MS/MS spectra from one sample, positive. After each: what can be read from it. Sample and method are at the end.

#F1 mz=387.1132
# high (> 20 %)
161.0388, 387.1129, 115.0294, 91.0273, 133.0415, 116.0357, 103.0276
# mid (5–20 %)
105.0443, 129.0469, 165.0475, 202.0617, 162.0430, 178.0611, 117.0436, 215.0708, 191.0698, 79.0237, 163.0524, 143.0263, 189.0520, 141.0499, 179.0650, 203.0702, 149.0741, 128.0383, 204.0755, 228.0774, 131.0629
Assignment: Low-mass fragments fit 105.0443 C6H5N2+. Retention time: 286 s.

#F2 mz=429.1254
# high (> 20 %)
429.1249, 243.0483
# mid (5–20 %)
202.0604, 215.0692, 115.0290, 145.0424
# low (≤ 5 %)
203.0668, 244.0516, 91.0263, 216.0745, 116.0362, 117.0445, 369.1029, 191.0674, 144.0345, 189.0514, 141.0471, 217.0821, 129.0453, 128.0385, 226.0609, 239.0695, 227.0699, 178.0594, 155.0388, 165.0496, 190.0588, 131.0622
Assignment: Precursor loses C2H4O2 to 369.1029. Low-mass fragments fit 117.0445 C7H5N2+. Retention time: 309 s.

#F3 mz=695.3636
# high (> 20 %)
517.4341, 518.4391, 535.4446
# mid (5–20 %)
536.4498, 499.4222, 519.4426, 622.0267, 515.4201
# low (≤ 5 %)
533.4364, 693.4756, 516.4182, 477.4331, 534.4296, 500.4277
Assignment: Tentative composition C44H47N4O4+. This scan alone may not settle the call. Much of the strong signal is not assigned to this ion. Retention time: 329 s.

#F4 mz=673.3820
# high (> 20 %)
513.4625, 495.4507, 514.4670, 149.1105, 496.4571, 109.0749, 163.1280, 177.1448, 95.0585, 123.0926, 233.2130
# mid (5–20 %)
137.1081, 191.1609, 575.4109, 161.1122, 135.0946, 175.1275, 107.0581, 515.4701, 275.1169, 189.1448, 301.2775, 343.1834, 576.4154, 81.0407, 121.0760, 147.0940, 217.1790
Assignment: Low-mass fragments fit 137.1081 C8H13N2+, 121.0760 C7H9N2+. Retention time: 324 s.

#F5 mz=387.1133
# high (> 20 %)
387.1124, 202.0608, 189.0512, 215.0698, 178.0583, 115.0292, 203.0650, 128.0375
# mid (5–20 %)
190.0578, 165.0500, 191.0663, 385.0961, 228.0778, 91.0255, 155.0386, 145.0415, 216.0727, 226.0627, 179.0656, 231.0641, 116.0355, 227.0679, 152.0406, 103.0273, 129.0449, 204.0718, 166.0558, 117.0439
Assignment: Low-mass fragments fit 129.0449 C8H5N2+, 117.0439 C7H5N2+. Retention time: 290 s.

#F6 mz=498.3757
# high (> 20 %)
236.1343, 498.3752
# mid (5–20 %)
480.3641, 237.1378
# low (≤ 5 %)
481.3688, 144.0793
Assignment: Precursor loses H2O to 480.3641. Retention time: 308 s.

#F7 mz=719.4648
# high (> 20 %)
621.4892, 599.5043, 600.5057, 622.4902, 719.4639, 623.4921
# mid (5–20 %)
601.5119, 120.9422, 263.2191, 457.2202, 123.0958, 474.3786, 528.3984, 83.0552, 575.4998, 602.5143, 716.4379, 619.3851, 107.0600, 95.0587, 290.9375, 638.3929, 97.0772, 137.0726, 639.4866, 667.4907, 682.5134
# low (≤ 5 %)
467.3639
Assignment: Tentative composition C39H69NaO8P+. Retention time: 371 s.

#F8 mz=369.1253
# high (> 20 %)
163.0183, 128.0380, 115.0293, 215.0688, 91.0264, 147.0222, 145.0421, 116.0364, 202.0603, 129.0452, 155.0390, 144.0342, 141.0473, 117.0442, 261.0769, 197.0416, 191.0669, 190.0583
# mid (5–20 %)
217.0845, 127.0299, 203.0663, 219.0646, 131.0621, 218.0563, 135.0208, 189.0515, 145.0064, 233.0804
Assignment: Low-mass fragments fit 129.0452 C8H5N2+, 117.0442 C7H5N2+. Retention time: 266 s.

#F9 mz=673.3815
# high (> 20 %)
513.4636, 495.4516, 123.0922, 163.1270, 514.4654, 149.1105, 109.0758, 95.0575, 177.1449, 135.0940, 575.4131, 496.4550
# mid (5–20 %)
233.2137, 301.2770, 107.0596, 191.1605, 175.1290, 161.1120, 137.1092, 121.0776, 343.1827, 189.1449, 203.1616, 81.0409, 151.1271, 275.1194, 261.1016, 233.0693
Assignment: Low-mass fragments fit 123.0922 C7H11N2+, 109.0758 C6H9N2+, 107.0596 C6H7N2+. Retention time: 325 s.

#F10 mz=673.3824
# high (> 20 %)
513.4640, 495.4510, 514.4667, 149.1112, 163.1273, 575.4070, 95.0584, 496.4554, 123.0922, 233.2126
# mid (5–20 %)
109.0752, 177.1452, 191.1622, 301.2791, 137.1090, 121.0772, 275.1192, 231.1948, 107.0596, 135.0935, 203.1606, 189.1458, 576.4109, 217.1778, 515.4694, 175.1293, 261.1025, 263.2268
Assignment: Low-mass fragments fit 123.0922 C7H11N2+, 109.0752 C6H9N2+, 107.0596 C6H7N2+. Retention time: 327 s.

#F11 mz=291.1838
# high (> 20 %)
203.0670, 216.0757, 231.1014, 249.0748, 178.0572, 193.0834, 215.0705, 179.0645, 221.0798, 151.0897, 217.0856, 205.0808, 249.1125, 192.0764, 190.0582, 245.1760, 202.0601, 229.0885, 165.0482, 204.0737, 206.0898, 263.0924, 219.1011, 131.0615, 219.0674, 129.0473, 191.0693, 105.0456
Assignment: Unassigned. Retention time: 277 s.

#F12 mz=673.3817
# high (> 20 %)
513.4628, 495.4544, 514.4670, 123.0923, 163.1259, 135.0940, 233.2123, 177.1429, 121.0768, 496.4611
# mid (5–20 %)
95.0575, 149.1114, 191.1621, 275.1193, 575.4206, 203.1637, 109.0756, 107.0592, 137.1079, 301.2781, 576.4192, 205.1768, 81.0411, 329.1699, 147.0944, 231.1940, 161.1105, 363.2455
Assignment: Low-mass fragments fit 137.1079 C8H13N2+, 123.0923 C7H11N2+, 109.0756 C6H9N2+. Retention time: 330 s.

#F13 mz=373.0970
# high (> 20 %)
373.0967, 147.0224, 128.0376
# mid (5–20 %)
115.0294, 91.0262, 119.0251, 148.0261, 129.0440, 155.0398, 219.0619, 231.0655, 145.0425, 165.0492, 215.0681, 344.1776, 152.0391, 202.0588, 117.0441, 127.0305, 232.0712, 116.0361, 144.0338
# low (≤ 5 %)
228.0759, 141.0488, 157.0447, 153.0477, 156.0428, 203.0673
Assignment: Low-mass fragments fit 129.0440 C8H5N2+, 117.0441 C7H5N2+. Retention time: 284 s.

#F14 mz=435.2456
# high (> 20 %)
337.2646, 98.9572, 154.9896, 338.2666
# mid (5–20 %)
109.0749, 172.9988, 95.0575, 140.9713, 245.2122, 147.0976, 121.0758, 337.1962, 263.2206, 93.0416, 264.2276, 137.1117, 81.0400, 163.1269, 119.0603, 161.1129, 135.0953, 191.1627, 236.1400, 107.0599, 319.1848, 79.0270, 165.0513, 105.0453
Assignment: Low-mass fragments fit 121.0758 C7H9N2+, 119.0603 C7H7N2+, 107.0599 C6H7N2+. Retention time: 302 s.

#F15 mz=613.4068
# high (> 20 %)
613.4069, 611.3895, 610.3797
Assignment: Ranked ion formulas (unconfirmed): C32H57N2O9+ 0.18. Retention time: 243 s.

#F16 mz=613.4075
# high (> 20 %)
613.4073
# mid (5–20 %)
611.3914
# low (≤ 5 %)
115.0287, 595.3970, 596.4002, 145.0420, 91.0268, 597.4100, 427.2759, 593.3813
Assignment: Ranked ion formulas (unconfirmed): C32H57N2O9+ 0.56. Top candidate: [M+H]+ of C32H56N2O9. Retention time: 253 s.

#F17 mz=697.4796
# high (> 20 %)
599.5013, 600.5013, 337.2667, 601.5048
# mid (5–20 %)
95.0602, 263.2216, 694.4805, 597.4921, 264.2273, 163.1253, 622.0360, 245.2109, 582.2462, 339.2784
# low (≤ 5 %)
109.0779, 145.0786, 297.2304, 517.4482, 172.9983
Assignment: Ion C39H70O8P+, likely [M+H]+ of C39H69O8P; structure open. Likely class: Glycerophospholipids. Retention time: 365 s.
Fragment ions: 245.2109 C14H29O3+; 263.2216 C14H31O4+; 599.5013 C39H67O4+

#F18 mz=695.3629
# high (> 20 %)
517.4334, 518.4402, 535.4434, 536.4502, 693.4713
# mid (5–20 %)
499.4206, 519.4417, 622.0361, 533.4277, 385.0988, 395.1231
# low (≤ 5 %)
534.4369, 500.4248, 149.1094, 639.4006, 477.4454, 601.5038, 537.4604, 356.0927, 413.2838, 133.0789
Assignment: Tentative composition C44H47N4O4+. This scan alone may not settle the call. Much of the strong signal is not assigned to this ion. Retention time: 331 s.

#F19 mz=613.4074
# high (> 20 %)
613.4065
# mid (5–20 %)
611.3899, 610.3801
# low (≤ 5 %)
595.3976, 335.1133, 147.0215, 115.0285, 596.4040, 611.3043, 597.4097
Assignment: Precursor loses H2O to 595.3976. Ranked ion formulas (unconfirmed): C32H57N2O9+ 0.61. Top candidate: [M+H]+ of C32H56N2O9. Assuming C32H57N2O9+: fragment formulas: 595.3976 C32H55N2O8+, 335.1133 C17H19O7+. Retention time: 248 s.

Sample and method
Organism: Macrotyphula juncae
Acquired on: impact HD
Extract: methanol
Material: mushroom fruiting body tissue
Setting: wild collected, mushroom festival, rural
Title: Mount Pisgah Mushrooms 2019 Samples
